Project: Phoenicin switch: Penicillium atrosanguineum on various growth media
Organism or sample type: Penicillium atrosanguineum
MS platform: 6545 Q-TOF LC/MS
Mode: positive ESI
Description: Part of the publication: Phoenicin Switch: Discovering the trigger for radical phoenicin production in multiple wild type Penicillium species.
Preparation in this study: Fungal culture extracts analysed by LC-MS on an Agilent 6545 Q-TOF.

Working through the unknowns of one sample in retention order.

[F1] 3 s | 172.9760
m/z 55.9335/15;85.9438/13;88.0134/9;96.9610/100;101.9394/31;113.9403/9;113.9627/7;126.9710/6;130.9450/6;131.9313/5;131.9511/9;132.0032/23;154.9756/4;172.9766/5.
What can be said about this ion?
Reads as inorganic or metal-containing ion. Confidence 0.80.

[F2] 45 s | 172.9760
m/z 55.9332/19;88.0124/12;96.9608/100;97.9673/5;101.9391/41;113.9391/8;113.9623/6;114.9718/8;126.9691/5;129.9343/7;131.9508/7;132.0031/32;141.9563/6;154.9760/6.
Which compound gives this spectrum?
Reads as inorganic or metal-containing ion. Confidence 0.80.

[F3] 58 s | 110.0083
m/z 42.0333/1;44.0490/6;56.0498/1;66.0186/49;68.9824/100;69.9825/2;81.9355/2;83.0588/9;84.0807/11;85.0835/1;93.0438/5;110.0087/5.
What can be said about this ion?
Reads as inorganic or metal-containing ion. A better scan would help confirm this. Confidence 0.78.

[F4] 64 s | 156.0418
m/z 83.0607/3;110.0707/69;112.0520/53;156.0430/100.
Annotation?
Ion formula C3H11NO4P+; adduct and structure open. A better scan would help confirm this.

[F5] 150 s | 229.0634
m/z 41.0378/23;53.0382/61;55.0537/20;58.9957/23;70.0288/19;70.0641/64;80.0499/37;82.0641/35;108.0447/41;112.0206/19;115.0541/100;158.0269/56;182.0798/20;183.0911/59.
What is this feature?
Ion C9H13N2O3S+, likely [M+H]+ of C9H12N2O3S; structure open. Confidence 0.80.
Possible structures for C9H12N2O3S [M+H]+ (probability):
CNC1C(=O)N2C(C(=O)O)=C(C)CSC12: 10%
CCC1=C(C(=O)O)N2C(=O)C(N)C2SC1: 5%
none of these: 85%
Peaks:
158.0269: C6H8NO2S+
115.0541: C9H7+
112.0206: C5H6NS+
108.0447: C6H6NO+
80.0499: C5H6N+
70.0288: C3H4NO+
58.9957: C2H3S+
55.0537: C4H7+
53.0382: C4H5+
41.0378: C3H5+

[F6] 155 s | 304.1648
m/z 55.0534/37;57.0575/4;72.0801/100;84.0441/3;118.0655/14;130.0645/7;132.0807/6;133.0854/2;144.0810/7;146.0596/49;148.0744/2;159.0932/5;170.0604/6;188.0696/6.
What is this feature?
[M+H]+ of C16H21N3O3; probably Val-trp, CC(C)C(N)C(=O)NC(Cc1c[nH]c2ccccc12)C(=O)O or a near isomer. Likely class: Carboxylic acids and derivatives. Confidence 0.85.
Possible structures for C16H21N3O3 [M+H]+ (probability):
Val-trp, CC(C)C(N)C(=O)NC(Cc1c[nH]c2ccccc12)C(=O)O: 85%
none of these: 15%
Peaks:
188.0696: C11H10NO2+
170.0604: C11H8NO+
146.0596: C9H8NO+
144.0810: C10H10N+
132.0807: C9H10N+
130.0645: C9H8N+
118.0655: C8H8N+
72.0801: C4H10N+
55.0534: C4H7+

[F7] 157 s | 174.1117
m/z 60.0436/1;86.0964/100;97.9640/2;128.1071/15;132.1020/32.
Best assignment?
Tentatively N-acetyl-l-leucine, CC(=O)NC(CC(C)C)C(=O)O or a related isomer (C8H15NO3, [M+H]+). Likely class: Carboxylic acids and derivatives. A better scan would help confirm this. Confidence 0.59.
Possible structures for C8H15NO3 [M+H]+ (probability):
N-acetyl-l-leucine, CC(=O)NC(CC(C)C)C(=O)O: 59%
N-Acetyl-allo-isoleucine, CCC(C)C(NC(C)=O)C(=O)O: 6%
N-acetyl-d-norleucine, CCCCC(NC(C)=O)C(=O)O: 5%
none of these: 30%
Peaks:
132.1020: C6H14NO2+
128.1071: C7H14NO+
86.0964: C5H12N+

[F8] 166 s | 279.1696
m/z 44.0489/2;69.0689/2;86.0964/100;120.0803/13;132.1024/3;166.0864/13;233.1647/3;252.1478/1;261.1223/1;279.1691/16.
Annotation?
Tentatively H-Leu-Phe-OH, CC(C)CC(N)C(=O)NC(Cc1ccccc1)C(=O)O or a related isomer (C15H22N2O3, [M+H]+). Likely class: Carboxylic acids and derivatives. Confidence 0.53.
Possible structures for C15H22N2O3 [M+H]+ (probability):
H-Leu-Phe-OH, CC(C)CC(N)C(=O)NC(Cc1ccccc1)C(=O)O: 53%
H-Ile-Phe, CCC(C)C(N)C(=O)NC(Cc1ccccc1)C(=O)O: 6%
none of these: 41%
Peaks:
279.1691: precursor
166.0864: C9H12NO2+
120.0803: C8H10N+
86.0964: C5H12N+

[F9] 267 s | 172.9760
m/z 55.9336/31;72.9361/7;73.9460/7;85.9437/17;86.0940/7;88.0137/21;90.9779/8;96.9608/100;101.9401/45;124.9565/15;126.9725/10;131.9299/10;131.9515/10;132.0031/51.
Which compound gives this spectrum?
Reads as inorganic or metal-containing ion. Confidence 0.80.

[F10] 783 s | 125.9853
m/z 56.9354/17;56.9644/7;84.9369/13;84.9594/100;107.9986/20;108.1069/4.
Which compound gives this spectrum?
Reads as inorganic or metal-containing ion. Confidence 0.80.

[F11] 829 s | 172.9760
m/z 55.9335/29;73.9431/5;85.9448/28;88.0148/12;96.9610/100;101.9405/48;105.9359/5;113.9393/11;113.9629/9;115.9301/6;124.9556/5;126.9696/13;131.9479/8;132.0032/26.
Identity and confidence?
Reads as inorganic or metal-containing ion. Confidence 0.80.
